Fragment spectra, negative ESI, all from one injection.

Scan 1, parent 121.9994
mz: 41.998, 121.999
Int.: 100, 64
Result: Ion formula probably C4N3O2-. This scan alone may not settle the call. Retention 434 s. Energy setting: 30.

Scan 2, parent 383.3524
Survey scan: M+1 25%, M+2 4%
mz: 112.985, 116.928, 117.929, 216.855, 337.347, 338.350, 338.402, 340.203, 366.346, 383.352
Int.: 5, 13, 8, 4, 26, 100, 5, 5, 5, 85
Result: Composition C24H47O3-; not identified further. Some main peaks are unassigned, so the spectrum may be mixed. Retention 434 s. Energy setting: 30.

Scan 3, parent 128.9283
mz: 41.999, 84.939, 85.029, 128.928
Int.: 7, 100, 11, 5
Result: Reads as inorganic or metal-containing ion. Retention 434 s. Energy setting: 30.

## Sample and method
Organism: Mus musculus
Mass spectrometer: Thermo Orbitrap Exploris 120
Preparation in this study: Ileal contents extracted with 80% methanol-water by vortex and ultrasonication at low temperature; ACQUITY UPLC HSS T3 column; Thermo Orbitrap Exploris 120, DDA, positive and negative HESI modes; QC injected periodically.
Run details: time: 8 weeks; strain: C57BL/6J; dose: 12 mg/kg; extract: 80% methanol-water; treatment: sodium fluoride (gavage); material: ileal contents
Project: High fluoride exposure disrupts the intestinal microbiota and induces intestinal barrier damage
